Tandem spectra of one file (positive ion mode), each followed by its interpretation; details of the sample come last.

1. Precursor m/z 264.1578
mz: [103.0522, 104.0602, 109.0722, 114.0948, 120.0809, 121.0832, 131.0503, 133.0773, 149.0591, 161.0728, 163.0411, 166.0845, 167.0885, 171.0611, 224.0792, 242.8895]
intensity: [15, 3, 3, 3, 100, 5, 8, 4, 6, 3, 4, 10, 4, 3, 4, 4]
annotation: [null, null, null, null, "C8H10N+", null, null, null, "C9H9O2+", null, null, null, null, null, null, null]
ID: Best ion formula, uncertain: C15H22NO3+. This spectrum alone may not be enough to confirm it. (p = 0.62). Retention 460 s.
Structure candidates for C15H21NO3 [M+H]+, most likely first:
  Phe-C6:0, CCCCCC(=O)NC(Cc1ccccc1)C(=O)O 15%
  2-(4-methylpentanoylamino)-3-phenylpropanoic acid, CC(C)CCC(=O)NC(Cc1ccccc1)C(=O)O 4%
  other 81%

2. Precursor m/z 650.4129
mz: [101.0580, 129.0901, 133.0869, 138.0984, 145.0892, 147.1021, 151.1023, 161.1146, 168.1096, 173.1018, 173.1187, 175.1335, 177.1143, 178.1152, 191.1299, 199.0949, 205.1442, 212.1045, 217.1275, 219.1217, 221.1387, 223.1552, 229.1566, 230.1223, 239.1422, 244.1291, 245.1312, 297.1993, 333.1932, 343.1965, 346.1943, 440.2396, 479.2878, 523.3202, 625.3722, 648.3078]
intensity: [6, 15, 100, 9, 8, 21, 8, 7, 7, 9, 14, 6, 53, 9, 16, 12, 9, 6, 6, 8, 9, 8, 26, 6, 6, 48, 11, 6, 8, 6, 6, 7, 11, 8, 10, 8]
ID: Fragments with one fitting formula: 147.1021 C7H15O3+, 133.0869 C6H13O3+. Commonly read as 133.0869 (polyethylene glycol unit), though other structures fit. Retention 423 s.

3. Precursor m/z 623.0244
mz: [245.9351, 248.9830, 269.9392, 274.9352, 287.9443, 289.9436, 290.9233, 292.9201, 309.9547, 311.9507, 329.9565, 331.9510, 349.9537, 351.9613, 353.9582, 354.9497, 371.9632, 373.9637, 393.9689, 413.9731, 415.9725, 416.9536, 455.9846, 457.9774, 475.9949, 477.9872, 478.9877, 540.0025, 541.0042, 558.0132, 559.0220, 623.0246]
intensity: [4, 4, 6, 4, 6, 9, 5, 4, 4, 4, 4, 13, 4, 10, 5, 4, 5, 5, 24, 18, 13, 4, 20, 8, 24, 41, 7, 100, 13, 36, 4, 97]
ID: Likely inorganic or metal-containing ion. (p = 0.80). Retention 528 s.

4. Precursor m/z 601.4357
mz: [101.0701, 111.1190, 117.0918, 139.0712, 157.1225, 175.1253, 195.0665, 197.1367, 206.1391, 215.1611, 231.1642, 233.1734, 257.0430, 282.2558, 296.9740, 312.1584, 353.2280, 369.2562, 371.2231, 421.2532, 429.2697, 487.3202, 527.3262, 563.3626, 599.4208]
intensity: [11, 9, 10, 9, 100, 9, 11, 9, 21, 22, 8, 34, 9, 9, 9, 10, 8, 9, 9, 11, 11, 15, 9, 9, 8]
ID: Fragments with one fitting formula: 117.0918 C6H13O2+, 101.0701 C4H9N2O+. Retention 640 s.

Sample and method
Source: Cutibacterium acnes
Mass spectrometer: maXis
Study design: Monocultures and cocultures of the skin bacteria Cutibacterium acnes and Staphylococcus aureus were grown anaerobically in BHI medium with XAD16 resin. The study asks how coculture changes the secreted metabolite profile compared with monocultures and medium controls.
Preparation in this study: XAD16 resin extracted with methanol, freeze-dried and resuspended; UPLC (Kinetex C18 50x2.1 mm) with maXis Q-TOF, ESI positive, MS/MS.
Strain: KPA171202
Treatment: monoculture
Extract: methanol-water (4:1)
Medium: BHI with XAD16
Material: culture XAD16 extract
Setting: anaerobic
Method: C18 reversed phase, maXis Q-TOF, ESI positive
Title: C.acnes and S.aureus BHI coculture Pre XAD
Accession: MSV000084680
